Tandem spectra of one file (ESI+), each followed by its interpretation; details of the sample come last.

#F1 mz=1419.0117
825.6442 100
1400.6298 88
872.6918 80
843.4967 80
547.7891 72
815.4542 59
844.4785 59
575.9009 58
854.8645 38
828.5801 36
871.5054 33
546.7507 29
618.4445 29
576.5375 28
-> Ion formula probably C77H146NO17P2+. Some main peaks are unassigned, so the spectrum may be mixed. Elutes at 1509 s.

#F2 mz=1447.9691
274.9710 100 C3H10NaO9P2+
599.5060 27
575.5056 24
601.5209 15
573.4918 15
256.9619 9
237.2236 6
195.0063 5
324.0484 5
627.5474 5
1068.5648 5
95.0867 4 C7H11+
-> Tentatively the lipid CL 70:6 (C79H142O17P2, [M+Na]+). Another ion of the same compound would help confirm this. Estimated probability 0.69. Elutes at 1490 s.

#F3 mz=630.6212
262.2545 100 C18H32N+
264.2700 25 C18H34N+
280.2651 22 C18H34NO+
250.2545 13 C17H32N+
282.2807 5 C18H36NO+
-> Tentatively the lipid Cer 42:2;O2 (C42H81NO3, [M+H-H2O]+). Estimated probability 0.65. Elutes at 1485 s.

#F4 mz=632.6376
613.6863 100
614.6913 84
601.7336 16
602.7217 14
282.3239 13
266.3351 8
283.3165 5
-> Ion formula probably C42H82NO2+. A better scan would help confirm this. Some main peaks are unassigned, so the spectrum may be mixed. Elutes at 1477 s.

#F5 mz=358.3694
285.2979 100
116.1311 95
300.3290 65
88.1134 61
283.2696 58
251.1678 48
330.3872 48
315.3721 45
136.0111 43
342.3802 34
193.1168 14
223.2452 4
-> The ion is C22H48NO2+. Some main peaks are unassigned, so the spectrum may be mixed. Elutes at 1486 s.

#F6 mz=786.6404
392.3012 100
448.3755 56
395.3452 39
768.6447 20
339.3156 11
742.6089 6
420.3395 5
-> The ion is C45H89NO7P+. A better scan would help confirm this. Elutes at 1504 s.

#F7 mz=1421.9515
274.9705 100 C3H10NaO9P2+
573.4901 31
575.5053 30
601.5211 19
547.4730 17
256.9600 11 C3H8NaO8P2+
237.2225 5 C16H29O+
95.0861 5 C7H11+
109.1020 5 C8H13+
-> Tentatively the lipid CL 68:5 (C77H140O17P2, [M+Na]+). Another ion of the same compound would help confirm this. Estimated probability 0.62. Elutes at 1484 s.

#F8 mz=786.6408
395.3210 100 C27H41NO+•
768.6385 48
420.3198 26
364.2634 21 C18H39NO4P+
423.3735 11
474.3624 11
294.3184 9
367.3376 7 C27H43+
448.4038 5
-> Ion formula probably C45H89NO7P+. A better scan would help confirm this. Estimated probability 0.75. Elutes at 1495 s.

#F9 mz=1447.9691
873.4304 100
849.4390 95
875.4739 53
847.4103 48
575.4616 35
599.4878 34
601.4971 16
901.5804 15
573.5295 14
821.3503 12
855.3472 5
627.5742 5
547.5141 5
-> Ion formula probably C79H142NaO17P2+. Another ion of the same compound would help confirm this. Some main peaks are unassigned, so the spectrum may be mixed. Elutes at 1491 s.

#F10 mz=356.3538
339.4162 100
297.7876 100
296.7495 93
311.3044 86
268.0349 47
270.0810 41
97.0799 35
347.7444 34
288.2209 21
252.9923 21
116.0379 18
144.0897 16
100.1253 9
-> The ion is C22H46NO2+. Some main peaks are unassigned, so the spectrum may be mixed. Elutes at 1487 s.

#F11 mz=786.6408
395.3541 100 C25H47O3+
184.0744 23 C5H15NO4P+
392.2946 15 C20H43NO4P+
423.3856 9 C27H51O3+
367.3224 8 C23H43O3+
294.3172 7 C20H40N+
321.3171 4 C22H41O+
-> Tentatively the lipid PE O-40:2 (C45H88NO7P, [M+H]+). Estimated probability 0.55. Elutes at 1494 s.

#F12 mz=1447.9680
274.9705 100 C3H10NaO9P2+
575.5057 15
256.9590 12 C3H8NaO8P2+
576.5105 12
573.4897 11
600.5138 11
602.5298 9
599.5091 9
574.4937 8
275.9746 7
601.5219 7
121.1018 5 C9H13+
1407.2645 5
95.0857 4 C7H11+
-> Tentatively the lipid CL 70:6 (C79H142O17P2, [M+Na]+). Another ion of the same compound would help confirm this. Estimated probability 0.69. Elutes at 1490 s.

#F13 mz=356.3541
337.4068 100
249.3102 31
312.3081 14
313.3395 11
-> The ion is C22H46NO2+. Some main peaks are unassigned, so the spectrum may be mixed. Elutes at 1505 s.

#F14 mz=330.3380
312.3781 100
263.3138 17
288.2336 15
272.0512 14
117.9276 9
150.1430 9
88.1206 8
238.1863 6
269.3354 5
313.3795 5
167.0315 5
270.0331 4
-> Ion formula probably C20H44NO2+. Some main peaks are unassigned, so the spectrum may be mixed. Elutes at 1501 s.

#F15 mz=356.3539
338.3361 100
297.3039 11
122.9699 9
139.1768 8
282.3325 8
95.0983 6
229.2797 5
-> Ion formula probably C22H46NO2+. Some main peaks are unassigned, so the spectrum may be mixed. Elutes at 1479 s.

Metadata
Organism: Homo sapiens
Acquired on: LTQ Orbitrap Velos
Preparation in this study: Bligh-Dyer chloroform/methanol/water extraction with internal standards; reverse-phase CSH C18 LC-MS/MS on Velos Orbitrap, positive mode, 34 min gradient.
Treatment: viral protein ORF3a plasmid
Time: 48 h
Strain: HEK293T
Material: cells
Title: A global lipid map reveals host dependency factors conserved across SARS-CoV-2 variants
